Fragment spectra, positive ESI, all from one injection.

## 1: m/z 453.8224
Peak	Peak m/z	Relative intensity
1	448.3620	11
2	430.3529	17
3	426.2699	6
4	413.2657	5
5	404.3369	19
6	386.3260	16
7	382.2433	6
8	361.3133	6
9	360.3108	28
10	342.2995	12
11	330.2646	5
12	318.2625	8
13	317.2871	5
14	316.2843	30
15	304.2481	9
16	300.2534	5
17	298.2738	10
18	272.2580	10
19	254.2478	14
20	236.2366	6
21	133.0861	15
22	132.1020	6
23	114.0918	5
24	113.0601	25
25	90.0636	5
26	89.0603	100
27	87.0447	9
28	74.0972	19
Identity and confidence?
Small ions: 114.0918 C6H12NO+, 89.0603 C4H9O2+, 87.0447 C4H7O2+, 74.0972 C4H12N+. Often a marker: 89.0603 (polyethylene glycol unit); isomers are possible. Formula: undetermined. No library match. Eluted at 698 s.

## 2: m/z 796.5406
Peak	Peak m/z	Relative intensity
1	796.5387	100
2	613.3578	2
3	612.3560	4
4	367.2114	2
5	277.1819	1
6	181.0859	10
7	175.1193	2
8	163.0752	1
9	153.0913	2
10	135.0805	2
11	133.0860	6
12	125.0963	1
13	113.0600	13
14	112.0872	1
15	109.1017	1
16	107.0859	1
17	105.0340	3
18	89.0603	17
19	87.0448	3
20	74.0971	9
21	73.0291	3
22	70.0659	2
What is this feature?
Small ions: 112.0872 C5H10N3+, 107.0859 C8H11+, 89.0603 C4H9O2+, 87.0448 C4H7O2+, 74.0971 C4H12N+, 73.0291 C3H5O2+, 70.0659 C4H8N+. Often a marker: 89.0603 (polyethylene glycol unit); isomers are possible. Formula: undetermined. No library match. Eluted at 696 s.

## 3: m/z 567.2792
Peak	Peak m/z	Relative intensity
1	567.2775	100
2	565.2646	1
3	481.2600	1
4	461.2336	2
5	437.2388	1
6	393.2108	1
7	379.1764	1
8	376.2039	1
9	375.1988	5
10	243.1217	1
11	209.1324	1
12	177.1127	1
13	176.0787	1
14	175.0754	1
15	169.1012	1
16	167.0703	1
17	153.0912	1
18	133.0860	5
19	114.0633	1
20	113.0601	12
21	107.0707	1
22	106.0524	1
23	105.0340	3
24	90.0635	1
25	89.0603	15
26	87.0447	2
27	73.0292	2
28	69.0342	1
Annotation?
Small ions: 169.1012 C13H13+, 89.0603 C4H9O2+, 87.0447 C4H7O2+, 73.0292 C3H5O2+, 69.0342 C4H5O+. Often a marker: 89.0603 (polyethylene glycol unit); isomers are possible. Formula: undetermined. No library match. Eluted at 704 s.

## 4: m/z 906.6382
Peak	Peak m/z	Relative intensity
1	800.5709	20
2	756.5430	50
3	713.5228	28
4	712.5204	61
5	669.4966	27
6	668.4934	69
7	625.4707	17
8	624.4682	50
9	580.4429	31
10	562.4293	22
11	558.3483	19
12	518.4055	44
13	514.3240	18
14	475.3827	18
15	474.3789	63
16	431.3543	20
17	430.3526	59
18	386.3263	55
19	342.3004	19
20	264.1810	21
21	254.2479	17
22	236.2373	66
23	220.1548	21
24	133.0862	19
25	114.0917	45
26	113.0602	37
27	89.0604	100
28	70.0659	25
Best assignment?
Small ions: 113.0602 C6H9O2+, 89.0604 C4H9O2+, 70.0659 C4H8N+. Often a marker: 89.0604 (polyethylene glycol unit), 70.0659 (proline immonium); isomers are possible. Formula: undetermined. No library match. Eluted at 700 s.

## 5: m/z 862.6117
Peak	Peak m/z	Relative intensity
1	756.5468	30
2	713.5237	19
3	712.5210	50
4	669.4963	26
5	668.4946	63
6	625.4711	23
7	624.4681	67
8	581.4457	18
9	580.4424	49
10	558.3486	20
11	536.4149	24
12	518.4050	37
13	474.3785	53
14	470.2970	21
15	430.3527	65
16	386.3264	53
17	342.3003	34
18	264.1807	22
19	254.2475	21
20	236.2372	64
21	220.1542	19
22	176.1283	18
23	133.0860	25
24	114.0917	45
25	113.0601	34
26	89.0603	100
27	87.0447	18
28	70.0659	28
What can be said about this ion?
Small ions: 89.0603 C4H9O2+, 87.0447 C4H7O2+, 70.0659 C4H8N+. Often a marker: 89.0603 (polyethylene glycol unit), 70.0659 (proline immonium); isomers are possible. Formula: undetermined. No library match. Eluted at 699 s.

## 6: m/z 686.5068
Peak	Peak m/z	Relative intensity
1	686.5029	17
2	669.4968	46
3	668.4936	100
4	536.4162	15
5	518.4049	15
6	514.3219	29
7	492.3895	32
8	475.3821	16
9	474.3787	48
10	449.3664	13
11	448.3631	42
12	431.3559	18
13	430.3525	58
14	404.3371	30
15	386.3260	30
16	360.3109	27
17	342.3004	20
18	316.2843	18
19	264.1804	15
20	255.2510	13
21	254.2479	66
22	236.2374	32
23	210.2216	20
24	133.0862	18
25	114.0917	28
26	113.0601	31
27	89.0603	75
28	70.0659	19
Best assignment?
Small ions: 89.0603 C4H9O2+, 70.0659 C4H8N+. Often a marker: 89.0603 (polyethylene glycol unit), 70.0659 (proline immonium); isomers are possible. Formula: undetermined. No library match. Eluted at 693 s.

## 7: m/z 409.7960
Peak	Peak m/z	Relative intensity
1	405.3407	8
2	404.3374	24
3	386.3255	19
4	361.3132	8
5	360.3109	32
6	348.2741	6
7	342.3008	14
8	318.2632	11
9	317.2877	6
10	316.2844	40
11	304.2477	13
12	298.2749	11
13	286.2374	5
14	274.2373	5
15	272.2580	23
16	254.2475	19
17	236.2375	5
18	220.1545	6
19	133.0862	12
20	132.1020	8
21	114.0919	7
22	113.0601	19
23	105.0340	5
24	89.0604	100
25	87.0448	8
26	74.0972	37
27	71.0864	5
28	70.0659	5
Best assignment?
Small ions: 114.0919 C6H12NO+, 89.0604 C4H9O2+, 87.0448 C4H7O2+, 74.0972 C4H12N+, 71.0864 C5H11+. Often a marker: 89.0604 (polyethylene glycol unit); isomers are possible. Formula: undetermined. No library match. Eluted at 698 s.

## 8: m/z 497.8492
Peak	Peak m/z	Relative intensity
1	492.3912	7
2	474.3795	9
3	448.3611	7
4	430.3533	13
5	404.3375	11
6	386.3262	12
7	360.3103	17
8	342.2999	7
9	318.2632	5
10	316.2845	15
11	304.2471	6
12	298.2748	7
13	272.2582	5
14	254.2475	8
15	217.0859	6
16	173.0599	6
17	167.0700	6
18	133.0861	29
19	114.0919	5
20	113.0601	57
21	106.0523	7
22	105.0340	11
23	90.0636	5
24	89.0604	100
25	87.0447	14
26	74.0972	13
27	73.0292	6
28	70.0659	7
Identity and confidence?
Small ions: 113.0601 C6H9O2+, 89.0604 C4H9O2+, 87.0447 C4H7O2+, 74.0972 C4H12N+, 73.0292 C3H5O2+, 70.0659 C4H8N+. Often a marker: 89.0604 (polyethylene glycol unit); isomers are possible. Formula: undetermined. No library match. Eluted at 701 s.

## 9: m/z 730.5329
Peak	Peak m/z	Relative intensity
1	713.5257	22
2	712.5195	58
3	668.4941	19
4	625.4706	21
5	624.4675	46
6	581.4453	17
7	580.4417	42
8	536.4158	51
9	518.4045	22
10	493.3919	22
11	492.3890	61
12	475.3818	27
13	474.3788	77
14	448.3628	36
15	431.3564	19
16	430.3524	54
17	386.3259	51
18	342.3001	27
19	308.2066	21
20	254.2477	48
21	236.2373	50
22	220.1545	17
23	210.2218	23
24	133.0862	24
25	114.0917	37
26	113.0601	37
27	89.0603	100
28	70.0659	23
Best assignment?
Small ions: 89.0603 C4H9O2+, 70.0659 C4H8N+. Often a marker: 89.0603 (polyethylene glycol unit), 70.0659 (proline immonium); isomers are possible. Formula: undetermined. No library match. Eluted at 699 s.

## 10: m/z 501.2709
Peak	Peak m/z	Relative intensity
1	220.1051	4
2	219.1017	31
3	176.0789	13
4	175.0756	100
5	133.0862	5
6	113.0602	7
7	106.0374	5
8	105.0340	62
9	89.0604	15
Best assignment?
Small ions: 113.0602 C6H9O2+, 89.0604 C4H9O2+. Often a marker: 89.0604 (polyethylene glycol unit); isomers are possible. Formula: undetermined. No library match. Eluted at 700 s.

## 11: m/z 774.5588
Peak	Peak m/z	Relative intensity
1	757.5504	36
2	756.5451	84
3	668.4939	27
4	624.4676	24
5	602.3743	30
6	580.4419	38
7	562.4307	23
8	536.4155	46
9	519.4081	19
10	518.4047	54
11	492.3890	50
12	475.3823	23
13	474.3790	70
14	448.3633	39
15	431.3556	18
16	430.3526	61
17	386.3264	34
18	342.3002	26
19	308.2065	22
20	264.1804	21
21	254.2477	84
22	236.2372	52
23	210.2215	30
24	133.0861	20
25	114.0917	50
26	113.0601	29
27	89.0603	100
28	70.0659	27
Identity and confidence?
Small ions: 89.0603 C4H9O2+, 70.0659 C4H8N+. Often a marker: 89.0603 (polyethylene glycol unit), 70.0659 (proline immonium); isomers are possible. Formula: undetermined. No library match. Eluted at 695 s.

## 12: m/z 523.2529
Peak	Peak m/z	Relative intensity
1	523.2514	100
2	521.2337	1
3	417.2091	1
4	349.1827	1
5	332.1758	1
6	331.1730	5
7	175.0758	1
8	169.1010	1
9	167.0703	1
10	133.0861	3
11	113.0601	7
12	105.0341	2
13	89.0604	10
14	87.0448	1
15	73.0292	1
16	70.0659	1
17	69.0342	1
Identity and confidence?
Small ions: 169.1010 C13H13+, 89.0604 C4H9O2+, 87.0448 C4H7O2+, 73.0292 C3H5O2+, 70.0659 C4H8N+, 69.0342 C4H5O+. Often a marker: 89.0604 (polyethylene glycol unit); isomers are possible. Formula: undetermined. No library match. Eluted at 704 s.

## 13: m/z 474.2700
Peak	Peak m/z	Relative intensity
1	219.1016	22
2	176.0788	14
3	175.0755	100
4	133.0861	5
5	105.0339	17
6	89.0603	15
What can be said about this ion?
Ion C23H40NO9+, likely [M+NH4]+ of C23H36O9; structure open. Estimated probability 0.75. Eluted at 699 s.
Assigned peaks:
- 219.1016 C13H15O3+
- 175.0755 C11H11O2+
- 105.0339 C7H5O+
- 89.0603 C4H9O2+

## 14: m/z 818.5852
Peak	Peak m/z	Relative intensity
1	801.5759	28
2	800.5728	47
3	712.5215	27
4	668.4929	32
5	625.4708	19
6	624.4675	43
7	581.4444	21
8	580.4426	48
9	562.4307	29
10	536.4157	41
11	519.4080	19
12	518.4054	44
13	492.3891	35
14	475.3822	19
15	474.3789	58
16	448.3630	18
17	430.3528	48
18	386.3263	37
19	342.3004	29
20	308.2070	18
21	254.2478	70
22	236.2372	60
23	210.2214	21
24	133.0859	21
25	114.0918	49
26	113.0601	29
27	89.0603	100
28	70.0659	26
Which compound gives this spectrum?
Small ions: 89.0603 C4H9O2+, 70.0659 C4H8N+. Often a marker: 89.0603 (polyethylene glycol unit), 70.0659 (proline immonium); isomers are possible. Formula: undetermined. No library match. Eluted at 696 s.

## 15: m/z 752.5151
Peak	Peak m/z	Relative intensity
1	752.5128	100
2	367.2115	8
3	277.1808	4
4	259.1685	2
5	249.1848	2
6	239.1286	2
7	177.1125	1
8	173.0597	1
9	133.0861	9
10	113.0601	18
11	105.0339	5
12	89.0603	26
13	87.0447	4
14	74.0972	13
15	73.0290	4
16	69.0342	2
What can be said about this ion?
Ranked ion formulas (unconfirmed): C38H74NO13+ 0.54. If C38H74NO13+: fragment formulas: 367.2115 C20H31O6+, 277.1808 C17H25O3+, 249.1848 C16H25O2+, 239.1286 C13H19O4+, 177.1125 C8H17O4+, 173.0597 C11H9O2+, 113.0601 C6H9O2+, 105.0339 C7H5O+, 89.0603 C4H9O2+, 87.0447 C4H7O2+, 74.0972 C4H12N+, 73.0290 C3H5O2+, 69.0342 C4H5O+. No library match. Eluted at 702 s.

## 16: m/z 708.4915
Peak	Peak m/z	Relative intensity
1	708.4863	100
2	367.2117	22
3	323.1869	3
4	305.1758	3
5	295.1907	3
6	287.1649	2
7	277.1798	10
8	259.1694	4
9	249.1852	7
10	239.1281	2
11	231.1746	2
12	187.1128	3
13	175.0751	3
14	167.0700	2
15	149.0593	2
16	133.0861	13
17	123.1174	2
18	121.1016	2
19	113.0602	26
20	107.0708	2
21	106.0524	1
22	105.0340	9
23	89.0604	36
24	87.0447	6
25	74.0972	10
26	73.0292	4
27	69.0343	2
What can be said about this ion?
Small ions: 113.0602 C6H9O2+, 89.0604 C4H9O2+, 87.0447 C4H7O2+, 74.0972 C4H12N+, 73.0292 C3H5O2+, 69.0343 C4H5O+. Often a marker: 89.0604 (polyethylene glycol unit); isomers are possible. Ranked ion formulas (unconfirmed): C36H70NO12+ 0.46. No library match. Eluted at 707 s.

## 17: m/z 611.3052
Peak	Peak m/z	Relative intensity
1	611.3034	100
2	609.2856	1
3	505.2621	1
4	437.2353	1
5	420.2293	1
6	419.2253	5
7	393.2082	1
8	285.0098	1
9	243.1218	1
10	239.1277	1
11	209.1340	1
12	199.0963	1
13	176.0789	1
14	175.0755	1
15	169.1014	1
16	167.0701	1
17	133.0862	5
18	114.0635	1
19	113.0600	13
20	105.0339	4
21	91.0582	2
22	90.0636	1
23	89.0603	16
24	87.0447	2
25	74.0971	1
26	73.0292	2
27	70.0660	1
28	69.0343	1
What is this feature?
Small ions: 89.0603 C4H9O2+, 87.0447 C4H7O2+, 73.0292 C3H5O2+, 70.0660 C4H8N+, 69.0343 C4H5O+. Often a marker: 89.0603 (polyethylene glycol unit); isomers are possible. Formula: undetermined. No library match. Eluted at 697 s.

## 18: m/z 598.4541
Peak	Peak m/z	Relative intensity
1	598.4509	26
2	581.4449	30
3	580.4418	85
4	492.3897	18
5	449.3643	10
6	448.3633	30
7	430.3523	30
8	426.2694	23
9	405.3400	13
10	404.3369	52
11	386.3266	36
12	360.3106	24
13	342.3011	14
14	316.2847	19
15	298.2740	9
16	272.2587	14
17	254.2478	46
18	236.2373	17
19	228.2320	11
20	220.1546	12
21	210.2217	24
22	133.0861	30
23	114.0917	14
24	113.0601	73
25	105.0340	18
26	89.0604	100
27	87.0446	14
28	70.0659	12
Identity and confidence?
Ranked ion formulas (unconfirmed): C30H64NO10+ 0.78. If right, neutral C30H63NO10, [M+H]+. If C30H64NO10+: peaks explained: 580.4418 C30H62NO9+, 492.3897 C26H54NO7+, 448.3633 C24H50NO6+, 426.2694 C19H40NO9+, 404.3369 C22H46NO5+, 360.3106 C20H42NO4+, 316.2847 C18H38NO3+, 298.2740 C18H36NO2+, 272.2587 C16H34NO2+, 254.2478 C16H32NO+, 236.2373 C16H30N+, 228.2320 C14H30NO+, 220.1546 C10H22NO4+, 210.2217 C14H28N+, 114.0917 C6H12NO+, 113.0601 C6H9O2+, 105.0340 C7H5O+, 89.0604 C4H9O2+, 87.0446 C4H7O2+, 70.0659 C4H8N+. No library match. Eluted at 698 s.

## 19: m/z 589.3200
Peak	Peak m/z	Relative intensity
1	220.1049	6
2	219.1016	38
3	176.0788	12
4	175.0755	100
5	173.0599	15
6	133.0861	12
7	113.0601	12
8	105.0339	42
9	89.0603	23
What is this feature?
Small ions: 89.0603 C4H9O2+. Often a marker: 89.0603 (polyethylene glycol unit); isomers are possible. Formula: undetermined. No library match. Eluted at 692 s.

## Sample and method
Organism or sample type: Theonella swinhoei
Instrument: Q Exactive
Strain: yellow chemotype
Study: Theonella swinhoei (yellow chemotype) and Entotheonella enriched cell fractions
